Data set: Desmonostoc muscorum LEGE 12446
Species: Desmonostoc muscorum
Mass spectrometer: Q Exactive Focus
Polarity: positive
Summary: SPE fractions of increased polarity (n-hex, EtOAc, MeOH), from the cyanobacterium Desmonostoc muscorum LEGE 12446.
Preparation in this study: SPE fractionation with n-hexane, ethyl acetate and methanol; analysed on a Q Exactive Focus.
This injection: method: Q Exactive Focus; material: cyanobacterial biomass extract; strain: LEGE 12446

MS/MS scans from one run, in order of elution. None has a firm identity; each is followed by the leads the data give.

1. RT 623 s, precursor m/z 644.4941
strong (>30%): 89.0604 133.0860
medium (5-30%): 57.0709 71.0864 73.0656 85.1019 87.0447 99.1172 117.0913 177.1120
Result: Tentatively CCCCCCCCCCCCOCCOCCOCCOCCOCCOCCOCCOCCOCCOCCO or a related isomer (C32H66O11, [M+NH4]+). Estimated probability 0.54.
Ranked candidates for C32H66O11 [M+NH4]+: CCCCCCCCCCCCOCCOCCOCCOCCOCCOCCOCCOCCOCCOCCO, p=54% | something else, p=46%
Peaks: m/z 57.0709 C4H9+ | m/z 71.0864 C5H11+ | m/z 73.0656 C4H9O+ | m/z 85.1019 C6H13+ | m/z 87.0447 C4H7O2+ | m/z 89.0604 C4H9O2+ | m/z 99.1172 C7H15+ | m/z 117.0913 C6H13O2+ | m/z 133.0860 C6H13O3+

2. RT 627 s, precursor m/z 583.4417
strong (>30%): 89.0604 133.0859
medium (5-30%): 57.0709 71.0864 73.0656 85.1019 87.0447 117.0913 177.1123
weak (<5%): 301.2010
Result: Likely Polidocanol, CCCCCCCCCCCCOCCOCCOCCOCCOCCOCCOCCOCCOCCO or a close isomer (C30H62O10, [M+H]+). Estimated probability 0.87.
Ranked candidates for C30H62O10 [M+H]+: Polidocanol, CCCCCCCCCCCCOCCOCCOCCOCCOCCOCCOCCOCCOCCO, p=87% | something else, p=13%
Peaks: m/z 57.0709 C4H9+ | m/z 71.0864 C5H11+ | m/z 73.0656 C4H9O+ | m/z 85.1019 C6H13+ | m/z 87.0447 C4H7O2+ | m/z 89.0604 C4H9O2+ | m/z 117.0913 C6H13O2+ | m/z 133.0859 C6H13O3+ | m/z 177.1123 C8H17O4+

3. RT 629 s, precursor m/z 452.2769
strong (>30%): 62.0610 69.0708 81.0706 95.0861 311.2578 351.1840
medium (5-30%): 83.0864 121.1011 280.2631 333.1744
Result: The ion is C21H43NO7P+. Estimated probability 1.00.
Peaks: m/z 62.0610 C2H8NO+ | m/z 69.0708 C5H9+ | m/z 81.0706 C6H9+ | m/z 83.0864 C6H11+ | m/z 95.0861 C7H11+ | m/z 121.1011 C9H13+

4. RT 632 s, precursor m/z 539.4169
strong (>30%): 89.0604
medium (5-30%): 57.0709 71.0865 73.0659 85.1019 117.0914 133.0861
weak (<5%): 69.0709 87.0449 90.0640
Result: Likely Octaethylene glycol monododecyl ether, CCCCCCCCCCCCOCCOCCOCCOCCOCCOCCOCCOCCO or a close isomer (C28H58O9, [M+H]+). Likely class: Organooxygen compounds. Estimated probability 0.72.
Ranked candidates for C28H58O9 [M+H]+: Octaethylene glycol monododecyl ether, CCCCCCCCCCCCOCCOCCOCCOCCOCCOCCOCCOCCO, p=72% | something else, p=28%
Peaks: m/z 57.0709 C4H9+ | m/z 71.0865 C5H11+ | m/z 73.0659 C4H9O+ | m/z 85.1019 C6H13+ | m/z 87.0449 C4H7O2+ | m/z 89.0604 C4H9O2+ | m/z 117.0914 C6H13O2+ | m/z 133.0861 C6H13O3+

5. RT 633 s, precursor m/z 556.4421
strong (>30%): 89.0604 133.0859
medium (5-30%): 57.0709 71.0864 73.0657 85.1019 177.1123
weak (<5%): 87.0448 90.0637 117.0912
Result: Likely Octaethylene glycol monododecyl ether, CCCCCCCCCCCCOCCOCCOCCOCCOCCOCCOCCOCCO or a close isomer (C28H58O9, [M+NH4]+). Estimated probability 0.74.
Ranked candidates for C28H58O9 [M+NH4]+: Octaethylene glycol monododecyl ether, CCCCCCCCCCCCOCCOCCOCCOCCOCCOCCOCCOCCO, p=74% | something else, p=26%
Peaks: m/z 57.0709 C4H9+ | m/z 71.0864 C5H11+ | m/z 73.0657 C4H9O+ | m/z 85.1019 C6H13+ | m/z 89.0604 C4H9O2+ | m/z 117.0912 C6H13O2+ | m/z 133.0859 C6H13O3+ | m/z 177.1123 C8H17O4+

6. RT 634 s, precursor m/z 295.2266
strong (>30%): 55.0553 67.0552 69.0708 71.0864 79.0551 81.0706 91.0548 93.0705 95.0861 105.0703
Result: Likely formula C18H30O3 ([M+H]+, ion C18H31O3+). Estimated probability 0.73.
Peaks: m/z 55.0553 C4H7+ | m/z 67.0552 C5H7+ | m/z 69.0708 C5H9+ | m/z 71.0864 C5H11+ | m/z 79.0551 C6H7+ | m/z 81.0706 C6H9+ | m/z 91.0548 C7H7+ | m/z 93.0705 C7H9+ | m/z 95.0861 C7H11+ | m/z 105.0703 C8H9+ (loss of C10H22O3)

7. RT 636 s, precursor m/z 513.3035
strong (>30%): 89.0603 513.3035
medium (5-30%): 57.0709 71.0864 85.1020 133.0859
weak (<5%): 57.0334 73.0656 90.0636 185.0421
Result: Low-mass fragments fit 89.0603 C4H9O2+, 85.1020 C6H13+, 73.0656 C4H9O+, 71.0864 C5H11+, 57.0334 C3H5O+. No confident formula. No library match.

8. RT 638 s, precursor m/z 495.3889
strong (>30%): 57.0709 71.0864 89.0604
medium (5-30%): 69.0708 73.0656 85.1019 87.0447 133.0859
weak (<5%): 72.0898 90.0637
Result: Tentatively Dodecylheptaglycol, CCCCCCCCCCCCOCCOCCOCCOCCOCCOCCOCCO or a related isomer (C26H54O8, [M+H]+). Likely class: Organooxygen compounds. Estimated probability 0.51.
Ranked candidates for C26H54O8 [M+H]+: Dodecylheptaglycol, CCCCCCCCCCCCOCCOCCOCCOCCOCCOCCOCCO, p=51% | something else, p=49%
Peaks: m/z 57.0709 C4H9+ | m/z 69.0708 C5H9+ | m/z 71.0864 C5H11+ | m/z 73.0656 C4H9O+ | m/z 85.1019 C6H13+ | m/z 87.0447 C4H7O2+ | m/z 89.0604 C4H9O2+ | m/z 133.0859 C6H13O3+

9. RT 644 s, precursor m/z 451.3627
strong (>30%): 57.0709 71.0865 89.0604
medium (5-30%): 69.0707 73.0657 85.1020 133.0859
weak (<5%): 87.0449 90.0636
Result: Tentatively Hexaethylene glycol monododecyl ether, CCCCCCCCCCCCOCCOCCOCCOCCOCCOCCO or a related isomer (C24H50O7, [M+H]+). Estimated probability 0.55.
Ranked candidates for C24H50O7 [M+H]+: Hexaethylene glycol monododecyl ether, CCCCCCCCCCCCOCCOCCOCCOCCOCCOCCO, p=55% | something else, p=45%
Peaks: m/z 57.0709 C4H9+ | m/z 69.0707 C5H9+ | m/z 71.0865 C5H11+ | m/z 73.0657 C4H9O+ | m/z 85.1020 C6H13+

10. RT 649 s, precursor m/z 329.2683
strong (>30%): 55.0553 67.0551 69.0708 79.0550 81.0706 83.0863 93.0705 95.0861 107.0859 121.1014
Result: Likely formula C19H36O4 ([M+H]+, ion C19H37O4+). Estimated probability 0.81.
Peaks: m/z 55.0553 C4H7+ | m/z 67.0551 C5H7+ | m/z 69.0708 C5H9+ | m/z 79.0550 C6H7+ | m/z 81.0706 C6H9+ | m/z 83.0863 C6H11+ | m/z 93.0705 C7H9+ | m/z 95.0861 C7H11+ | m/z 107.0859 C8H11+ | m/z 121.1014 C9H13+

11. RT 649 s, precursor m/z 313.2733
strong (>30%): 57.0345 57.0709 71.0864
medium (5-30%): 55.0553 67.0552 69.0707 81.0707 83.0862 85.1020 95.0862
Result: Probably MG 16:0, C19H38O4, as [M+H-H2O]+. Estimated probability 0.87.
Peaks: m/z 55.0553 C4H7+ | m/z 57.0345 C3H5O+ | m/z 57.0709 C4H9+ | m/z 67.0552 C5H7+ | m/z 69.0707 C5H9+ | m/z 71.0864 C5H11+ | m/z 81.0707 C6H9+ | m/z 83.0862 C6H11+ | m/z 85.1020 C6H13+ | m/z 95.0862 C7H11+

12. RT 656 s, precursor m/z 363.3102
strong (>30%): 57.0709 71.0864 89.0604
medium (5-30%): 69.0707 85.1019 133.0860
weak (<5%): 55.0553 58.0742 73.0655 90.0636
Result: Likely 3,6,9,12-Tetraoxatetracosan-1-ol, CCCCCCCCCCCCOCCOCCOCCOCCO or a close isomer (C20H42O5, [M+H]+). Likely class: Organooxygen compounds. Estimated probability 0.88.
Ranked candidates for C20H42O5 [M+H]+: 3,6,9,12-Tetraoxatetracosan-1-ol, CCCCCCCCCCCCOCCOCCOCCOCCO, p=88% | something else, p=12%
Peaks: m/z 57.0709 C4H9+ | m/z 69.0707 C5H9+ | m/z 71.0864 C5H11+ | m/z 73.0655 C4H9O+ | m/z 85.1019 C6H13+

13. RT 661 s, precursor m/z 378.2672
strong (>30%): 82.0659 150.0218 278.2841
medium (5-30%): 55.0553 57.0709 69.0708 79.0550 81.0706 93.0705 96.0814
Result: Low-mass fragments fit 96.0814 C6H10N+, 93.0705 C7H9+, 82.0659 C5H8N+, 81.0706 C6H9+, 79.0550 C6H7+, 69.0708 C5H9+. No confident formula. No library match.

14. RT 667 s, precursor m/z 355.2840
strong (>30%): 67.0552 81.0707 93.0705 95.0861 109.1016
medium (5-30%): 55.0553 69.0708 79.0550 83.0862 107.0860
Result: Likely formula C21H38O4 ([M+H]+, ion C21H39O4+). Estimated probability 0.96.
Peaks: m/z 55.0553 C4H7+ | m/z 67.0552 C5H7+ | m/z 69.0708 C5H9+ | m/z 79.0550 C6H7+ | m/z 81.0707 C6H9+ | m/z 83.0862 C6H11+ | m/z 93.0705 C7H9+ | m/z 95.0861 C7H11+ | m/z 107.0860 C8H11+ | m/z 109.1016 C8H13+

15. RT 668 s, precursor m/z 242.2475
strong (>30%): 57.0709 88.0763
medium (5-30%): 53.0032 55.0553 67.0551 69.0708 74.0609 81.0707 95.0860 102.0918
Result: Tentatively Pentadecanamide, CCCCCCCCCCCCCCC(N)=O or a related isomer (C15H31NO, [M+H]+). Estimated probability 0.52.
Ranked candidates for C15H31NO [M+H]+: Pentadecanamide, CCCCCCCCCCCCCCC(N)=O, p=28% | something else, p=72%
Peaks: m/z 55.0553 C4H7+ (loss of C11H25NO) | m/z 57.0709 C4H9+ (loss of C11H23NO) | m/z 67.0551 C5H7+ (loss of C10H25NO) | m/z 69.0708 C5H9+ (loss of C10H23NO) | m/z 74.0609 C3H8NO+ (loss of C12H24) | m/z 81.0707 C6H9+ (loss of C9H23NO) | m/z 88.0763 C4H10NO+ (loss of C11H22) | m/z 95.0860 C7H11+ (loss of C8H21NO) | m/z 102.0918 C5H12NO+ (loss of C10H20)

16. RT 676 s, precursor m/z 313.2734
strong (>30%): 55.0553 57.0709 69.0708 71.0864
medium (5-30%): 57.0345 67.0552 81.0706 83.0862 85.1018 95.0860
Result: A weak lead: MG 16:0, C19H38O4, [M+H-H2O]+. Estimated probability 0.54.
Peaks: m/z 55.0553 C4H7+ | m/z 57.0345 C3H5O+ | m/z 57.0709 C4H9+ | m/z 67.0552 C5H7+ | m/z 69.0708 C5H9+ | m/z 71.0864 C5H11+ | m/z 81.0706 C6H9+ | m/z 83.0862 C6H11+ | m/z 85.1018 C6H13+ | m/z 95.0860 C7H11+

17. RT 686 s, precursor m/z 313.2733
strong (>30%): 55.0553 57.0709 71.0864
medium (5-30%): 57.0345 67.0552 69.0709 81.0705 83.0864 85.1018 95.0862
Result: Probably MG 16:0, C19H38O4, as [M+H-H2O]+. Estimated probability 0.87.
Peaks: m/z 55.0553 C4H7+ | m/z 57.0345 C3H5O+ | m/z 57.0709 C4H9+ | m/z 67.0552 C5H7+ | m/z 69.0709 C5H9+ | m/z 71.0864 C5H11+ | m/z 81.0705 C6H9+ | m/z 83.0864 C6H11+ | m/z 85.1018 C6H13+ | m/z 95.0862 C7H11+

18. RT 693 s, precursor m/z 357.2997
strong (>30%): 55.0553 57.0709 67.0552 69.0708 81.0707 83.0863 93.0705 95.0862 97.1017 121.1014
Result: A weak lead: MG 18:1, C21H40O4, [M+H]+. Estimated probability 0.50.
Peaks: m/z 55.0553 C4H7+ | m/z 57.0709 C4H9+ | m/z 67.0552 C5H7+ | m/z 69.0708 C5H9+ | m/z 81.0707 C6H9+ | m/z 83.0863 C6H11+ | m/z 93.0705 C7H9+ | m/z 95.0862 C7H11+ | m/z 97.1017 C7H13+ | m/z 121.1014 C9H13+

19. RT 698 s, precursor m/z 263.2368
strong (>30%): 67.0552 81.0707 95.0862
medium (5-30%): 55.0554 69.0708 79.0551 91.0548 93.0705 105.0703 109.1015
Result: Likely formula C18H30O ([M+H]+, ion C18H31O+). Likely class: Fatty Acyls. Estimated probability 0.83.
Peaks: m/z 55.0554 C4H7+ | m/z 67.0552 C5H7+ (loss of C13H24O) | m/z 69.0708 C5H9+ (loss of C13H22O) | m/z 79.0551 C6H7+ (loss of C12H24O) | m/z 81.0707 C6H9+ (loss of C12H22O) | m/z 91.0548 C7H7+ (loss of C11H24O) | m/z 93.0705 C7H9+ (loss of C11H22O) | m/z 95.0862 C7H11+ (loss of C11H20O) | m/z 105.0703 C8H9+ (loss of C10H22O) | m/z 109.1015 C8H13+ (loss of C10H18O)

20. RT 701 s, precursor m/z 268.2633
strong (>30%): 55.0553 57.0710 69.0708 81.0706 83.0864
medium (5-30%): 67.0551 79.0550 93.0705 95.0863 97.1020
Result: Tentative composition C17H34NO+. This spectrum alone may not be enough to confirm it. Estimated probability 0.74.
Peaks: m/z 55.0553 C4H7+ | m/z 57.0710 C4H9+ | m/z 67.0551 C5H7+ | m/z 69.0708 C5H9+ (loss of C12H25NO) | m/z 79.0550 C6H7+ (loss of C11H27NO) | m/z 81.0706 C6H9+ (loss of C11H25NO) | m/z 83.0864 C6H11+ (loss of C11H23NO) | m/z 93.0705 C7H9+ (loss of C10H25NO) | m/z 95.0863 C7H11+ (loss of C10H23NO) | m/z 97.1020 C7H13+ (loss of C10H21NO)

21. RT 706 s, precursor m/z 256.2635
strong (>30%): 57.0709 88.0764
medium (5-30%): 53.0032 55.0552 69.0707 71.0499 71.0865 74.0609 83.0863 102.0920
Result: Likely Palmitamide, CCCCCCCCCCCCCCCC(N)=O or a close isomer (C16H33NO, [M+H]+). Estimated probability 0.84.
Ranked candidates for C16H33NO [M+H]+: Palmitamide, CCCCCCCCCCCCCCCC(N)=O, p=84% | something else, p=16%
Peaks: m/z 55.0552 C4H7+ | m/z 57.0709 C4H9+ (loss of C12H25NO) | m/z 69.0707 C5H9+ (loss of C11H25NO) | m/z 71.0499 C4H7O+ (loss of C12H27N) | m/z 71.0865 C5H11+ (loss of C11H23NO) | m/z 74.0609 C3H8NO+ (loss of C13H26) | m/z 83.0863 C6H11+ (loss of C10H23NO) | m/z 88.0764 C4H10NO+ (loss of C12H24) | m/z 102.0920 C5H12NO+ (loss of C11H22)

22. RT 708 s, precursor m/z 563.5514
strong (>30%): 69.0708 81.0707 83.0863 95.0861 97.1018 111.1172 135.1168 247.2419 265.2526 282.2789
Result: The ion is C36H71N2O2+. Estimated probability 1.00.
Peaks: m/z 69.0708 C5H9+ | m/z 81.0707 C6H9+ | m/z 83.0863 C6H11+ | m/z 95.0861 C7H11+ | m/z 97.1018 C7H13+ | m/z 111.1172 C8H15+ | m/z 135.1168 C10H15+

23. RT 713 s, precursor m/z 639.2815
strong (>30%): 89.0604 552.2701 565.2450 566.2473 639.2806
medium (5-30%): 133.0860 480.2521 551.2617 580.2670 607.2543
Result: Low-mass fragments fit 89.0604 C4H9O2+. No confident formula. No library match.

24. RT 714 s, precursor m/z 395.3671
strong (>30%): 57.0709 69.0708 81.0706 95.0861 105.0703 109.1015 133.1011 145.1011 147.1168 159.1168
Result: Likely formula C29H50O2 ([M+H-2H2O]+, ion C29H47+). Likely class: Steroids and steroid derivatives. Estimated probability 0.86.
Peaks: m/z 57.0709 C4H9+ | m/z 69.0708 C5H9+ | m/z 81.0706 C6H9+ | m/z 95.0861 C7H11+ | m/z 105.0703 C8H9+ | m/z 109.1015 C8H13+ | m/z 133.1011 C10H13+ | m/z 145.1011 C11H13+ | m/z 147.1168 C11H15+

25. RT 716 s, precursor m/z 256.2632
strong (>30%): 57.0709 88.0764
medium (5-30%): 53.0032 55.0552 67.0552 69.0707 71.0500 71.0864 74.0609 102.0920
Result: Likely Palmitamide, CCCCCCCCCCCCCCCC(N)=O or a close isomer (C16H33NO, [M+H]+). Estimated probability 0.83.
Ranked candidates for C16H33NO [M+H]+: Palmitamide, CCCCCCCCCCCCCCCC(N)=O, p=83% | something else, p=17%
Peaks: m/z 55.0552 C4H7+ | m/z 57.0709 C4H9+ (loss of C12H25NO) | m/z 67.0552 C5H7+ (loss of C11H27NO) | m/z 69.0707 C5H9+ (loss of C11H25NO) | m/z 71.0500 C4H7O+ (loss of C12H27N) | m/z 71.0864 C5H11+ (loss of C11H23NO) | m/z 74.0609 C3H8NO+ (loss of C13H26) | m/z 88.0764 C4H10NO+ (loss of C12H24) | m/z 102.0920 C5H12NO+ (loss of C11H22)

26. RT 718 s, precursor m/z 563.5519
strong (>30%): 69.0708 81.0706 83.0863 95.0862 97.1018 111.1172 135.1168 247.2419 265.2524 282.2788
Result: The ion is C36H71N2O2+. Estimated probability 1.00.
Peaks: m/z 69.0708 C5H9+ | m/z 81.0706 C6H9+ | m/z 83.0863 C6H11+ | m/z 95.0862 C7H11+ | m/z 97.1018 C7H13+ | m/z 111.1172 C8H15+ | m/z 135.1168 C10H15+

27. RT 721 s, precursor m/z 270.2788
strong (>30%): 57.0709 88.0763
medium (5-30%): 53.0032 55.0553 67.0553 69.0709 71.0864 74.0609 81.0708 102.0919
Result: Tentatively Heptadecanamide, CCCCCCCCCCCCCCCCC(N)=O or a related isomer (C17H35NO, [M+H]+). Estimated probability 0.56.
Ranked candidates for C17H35NO [M+H]+: Heptadecanamide, CCCCCCCCCCCCCCCCC(N)=O, p=56% | something else, p=44%
Peaks: m/z 55.0553 C4H7+ | m/z 57.0709 C4H9+ | m/z 67.0553 C5H7+ | m/z 69.0709 C5H9+ | m/z 71.0864 C5H11+ (loss of C12H25NO) | m/z 74.0609 C3H8NO+ (loss of C14H28) | m/z 81.0708 C6H9+ (loss of C11H27NO) | m/z 88.0763 C4H10NO+ (loss of C13H26) | m/z 102.0919 C5H12NO+ (loss of C12H24)

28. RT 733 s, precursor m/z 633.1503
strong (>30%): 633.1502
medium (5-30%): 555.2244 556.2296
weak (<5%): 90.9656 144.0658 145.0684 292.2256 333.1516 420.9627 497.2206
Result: No confident formula. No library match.

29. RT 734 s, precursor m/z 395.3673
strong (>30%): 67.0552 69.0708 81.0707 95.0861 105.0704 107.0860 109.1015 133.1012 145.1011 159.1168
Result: Low-mass fragments fit 109.1015 C8H13+, 107.0860 C8H11+, 105.0704 C8H9+, 95.0861 C7H11+, 81.0707 C6H9+. No confident formula. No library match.

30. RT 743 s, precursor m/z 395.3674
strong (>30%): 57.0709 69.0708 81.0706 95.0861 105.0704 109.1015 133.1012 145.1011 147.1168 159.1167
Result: Low-mass fragments fit 109.1015 C8H13+, 105.0704 C8H9+, 95.0861 C7H11+, 81.0706 C6H9+, 69.0708 C5H9+. No confident formula. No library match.

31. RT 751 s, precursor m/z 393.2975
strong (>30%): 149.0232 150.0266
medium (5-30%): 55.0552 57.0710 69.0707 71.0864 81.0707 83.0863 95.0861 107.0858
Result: The ion is C22H42NaO4+. Another ion of the same compound would help confirm this. Estimated probability 0.93.
Peaks: m/z 55.0552 C4H7+ | m/z 57.0710 C4H9+ | m/z 69.0707 C5H9+ | m/z 71.0864 C5H11+ | m/z 81.0707 C6H9+ | m/z 83.0863 C6H11+ | m/z 95.0861 C7H11+ | m/z 107.0858 C8H11+

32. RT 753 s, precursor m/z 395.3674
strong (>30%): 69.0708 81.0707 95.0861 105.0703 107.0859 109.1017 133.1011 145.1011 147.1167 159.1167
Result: Likely formula C29H50O2 ([M+H-2H2O]+, ion C29H47+). A better scan would help confirm this. Estimated probability 0.79.
Peaks: m/z 69.0708 C5H9+ | m/z 81.0707 C6H9+ | m/z 95.0861 C7H11+ | m/z 105.0703 C8H9+ | m/z 107.0859 C8H11+ | m/z 109.1017 C8H13+ | m/z 133.1011 C10H13+ | m/z 145.1011 C11H13+ | m/z 147.1167 C11H15+

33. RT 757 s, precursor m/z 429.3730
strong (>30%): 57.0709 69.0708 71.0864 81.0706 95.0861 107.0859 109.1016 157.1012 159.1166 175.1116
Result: Likely formula C29H48O2 ([M+H]+, ion C29H49O2+). Estimated probability 0.77.
Ranked candidates for C29H48O2 [M+H]+: CCC(CCC(C)C1CCC2C3C(=O)C=C4CC(O)CCC4(C)C3CCC12C)C(C)C, p=19% | Stigmastane-3,6-dione, CCC(CCC(C)C1CCC2C3CC(=O)C4CC(=O)CCC4(C)C3CCC12C)C(C)C, p=7% | CCC(CCC(C)C1CCC2C3C(C=O)=C4CC(O)CCC4(C)C3CCC12C)C(C)C, p=4% | CCC(CCC(C)C1CCC2C3C(=O)C(=O)C4CCCCC4(C)C3CCC12C)C(C)C, p=3% | something else, p=67%
Peaks: m/z 57.0709 C4H9+ | m/z 69.0708 C5H9+ | m/z 71.0864 C5H11+ | m/z 81.0706 C6H9+ | m/z 95.0861 C7H11+ | m/z 107.0859 C8H11+ | m/z 109.1016 C8H13+ | m/z 157.1012 C12H13+

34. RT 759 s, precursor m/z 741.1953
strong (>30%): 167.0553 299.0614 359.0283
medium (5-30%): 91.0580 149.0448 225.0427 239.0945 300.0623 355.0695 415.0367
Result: Likely siloxane background ion. Estimated probability 0.95.
